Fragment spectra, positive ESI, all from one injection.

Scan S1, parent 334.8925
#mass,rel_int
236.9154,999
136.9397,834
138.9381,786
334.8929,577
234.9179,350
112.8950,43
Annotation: Reads as inorganic or metal-containing ion. tR 24 s.

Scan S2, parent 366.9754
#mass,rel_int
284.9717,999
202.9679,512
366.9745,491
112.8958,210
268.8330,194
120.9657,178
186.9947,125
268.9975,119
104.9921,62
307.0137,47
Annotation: Reads as inorganic or metal-containing ion. tR 24 s.

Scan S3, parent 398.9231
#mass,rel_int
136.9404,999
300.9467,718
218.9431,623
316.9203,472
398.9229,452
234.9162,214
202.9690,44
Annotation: Reads as inorganic or metal-containing ion. tR 25 s.

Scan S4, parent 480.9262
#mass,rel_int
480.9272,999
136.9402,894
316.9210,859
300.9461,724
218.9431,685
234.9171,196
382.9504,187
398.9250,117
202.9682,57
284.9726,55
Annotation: Reads as inorganic or metal-containing ion. tR 25 s.

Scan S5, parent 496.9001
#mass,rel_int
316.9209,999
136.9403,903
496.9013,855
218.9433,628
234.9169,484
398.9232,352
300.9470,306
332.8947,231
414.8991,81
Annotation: Reads as inorganic or metal-containing ion. tR 25 s.

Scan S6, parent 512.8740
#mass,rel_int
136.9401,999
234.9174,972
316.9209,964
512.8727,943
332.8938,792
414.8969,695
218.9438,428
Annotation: Reads as inorganic or metal-containing ion. tR 25 s.

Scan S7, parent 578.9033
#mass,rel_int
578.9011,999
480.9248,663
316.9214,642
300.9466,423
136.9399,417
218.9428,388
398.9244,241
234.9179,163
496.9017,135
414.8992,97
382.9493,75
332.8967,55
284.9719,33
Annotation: Reads as inorganic or metal-containing ion. tR 25 s.

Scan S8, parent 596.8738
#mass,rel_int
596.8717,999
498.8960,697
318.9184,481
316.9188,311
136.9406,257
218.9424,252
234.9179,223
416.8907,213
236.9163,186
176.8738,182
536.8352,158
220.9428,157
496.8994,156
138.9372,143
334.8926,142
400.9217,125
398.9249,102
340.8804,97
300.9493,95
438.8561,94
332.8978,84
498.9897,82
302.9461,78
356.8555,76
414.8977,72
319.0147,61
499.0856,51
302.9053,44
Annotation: Reads as inorganic or metal-containing ion. tR 26 s.

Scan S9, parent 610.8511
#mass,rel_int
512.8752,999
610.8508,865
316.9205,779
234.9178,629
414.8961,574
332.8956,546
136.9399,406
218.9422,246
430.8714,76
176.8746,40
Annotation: Reads as inorganic or metal-containing ion. tR 26 s.

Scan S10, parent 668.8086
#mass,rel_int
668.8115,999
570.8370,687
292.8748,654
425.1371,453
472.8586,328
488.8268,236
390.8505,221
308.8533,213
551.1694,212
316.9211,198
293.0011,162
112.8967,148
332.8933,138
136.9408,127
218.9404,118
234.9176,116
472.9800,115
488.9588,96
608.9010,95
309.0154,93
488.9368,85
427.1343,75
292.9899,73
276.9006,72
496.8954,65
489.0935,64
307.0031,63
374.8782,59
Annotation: Reads as inorganic or metal-containing ion. A better scan would help confirm this. tR 26 s.

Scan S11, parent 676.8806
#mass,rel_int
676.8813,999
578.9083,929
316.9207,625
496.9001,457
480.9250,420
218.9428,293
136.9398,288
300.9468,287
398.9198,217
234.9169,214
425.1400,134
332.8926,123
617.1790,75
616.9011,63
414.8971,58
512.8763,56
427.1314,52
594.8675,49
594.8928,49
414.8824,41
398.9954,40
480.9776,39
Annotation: Reads as inorganic or metal-containing ion. tR 26 s.

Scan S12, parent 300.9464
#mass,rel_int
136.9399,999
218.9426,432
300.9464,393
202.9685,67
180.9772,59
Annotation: Reads as inorganic or metal-containing ion. tR 27 s.

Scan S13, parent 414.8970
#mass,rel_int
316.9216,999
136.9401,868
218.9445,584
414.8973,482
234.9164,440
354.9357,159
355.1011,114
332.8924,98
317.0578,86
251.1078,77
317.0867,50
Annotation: Reads as inorganic or metal-containing ion. tR 28 s.

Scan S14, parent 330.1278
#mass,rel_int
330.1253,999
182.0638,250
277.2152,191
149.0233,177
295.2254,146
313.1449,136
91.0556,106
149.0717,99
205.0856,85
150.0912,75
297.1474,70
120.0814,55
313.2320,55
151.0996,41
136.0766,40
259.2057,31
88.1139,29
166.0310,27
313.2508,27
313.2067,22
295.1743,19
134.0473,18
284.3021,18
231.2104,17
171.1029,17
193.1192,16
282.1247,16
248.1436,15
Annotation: By mass alone: 120.0814 C8H10N+. Possible markers: 120.0814 (phenylalanine immonium). No confident formula. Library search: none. tR 30 s.

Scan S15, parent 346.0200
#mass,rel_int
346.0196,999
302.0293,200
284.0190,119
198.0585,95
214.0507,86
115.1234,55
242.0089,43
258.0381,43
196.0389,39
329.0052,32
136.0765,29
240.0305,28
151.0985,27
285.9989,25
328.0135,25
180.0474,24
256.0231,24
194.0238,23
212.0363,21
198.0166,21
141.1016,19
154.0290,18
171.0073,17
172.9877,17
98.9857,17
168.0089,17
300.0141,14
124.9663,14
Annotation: Reads as metal adduct ion. tR 30 s.

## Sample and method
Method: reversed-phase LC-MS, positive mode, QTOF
Run type: pooled QC
Study: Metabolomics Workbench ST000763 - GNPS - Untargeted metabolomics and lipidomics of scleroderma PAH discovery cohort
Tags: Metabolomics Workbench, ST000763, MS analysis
